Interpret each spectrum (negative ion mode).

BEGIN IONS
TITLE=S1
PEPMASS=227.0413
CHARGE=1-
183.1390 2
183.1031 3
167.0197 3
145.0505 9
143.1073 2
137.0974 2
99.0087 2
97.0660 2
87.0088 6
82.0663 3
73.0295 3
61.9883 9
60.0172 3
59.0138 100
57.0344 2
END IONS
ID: Low-mass fragments fit 87.0088 C3H3O3-, 59.0138 C2H3O2-. Candidate ion formulas, none certain: C6H11O9- (score 0.24, explains 61%); C7H15O4S2- (score 0.20, explains 57%). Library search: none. The spectrum may be mixed. Retention 11.8 min. Energy setting: 30.

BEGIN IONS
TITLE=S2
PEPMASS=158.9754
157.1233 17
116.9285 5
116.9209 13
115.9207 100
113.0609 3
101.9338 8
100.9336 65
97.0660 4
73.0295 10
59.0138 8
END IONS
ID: Reads as inorganic or metal-containing ion. Retention 11.8 min. Energy setting: 30.

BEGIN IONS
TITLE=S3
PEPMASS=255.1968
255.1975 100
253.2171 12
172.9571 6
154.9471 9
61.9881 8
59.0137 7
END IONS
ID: Ion formula C15H27O3-; adduct and structure open. A better scan would help confirm this. The spectrum may be mixed. Retention 11.8 min. Energy setting: 30.

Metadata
Source: Homo sapiens
Mass spectrometer: Thermo Q Exactive Orbitrap
Sample metadata: material: blood serum; clinical group: treatment-resistant depression; treatment: ayahuasca; chromatography: Reversed phase; ACQUITY UPLC BEH C18 (50 x 2.1 mm, 1.7 µm); sample source: Blood serum
Title: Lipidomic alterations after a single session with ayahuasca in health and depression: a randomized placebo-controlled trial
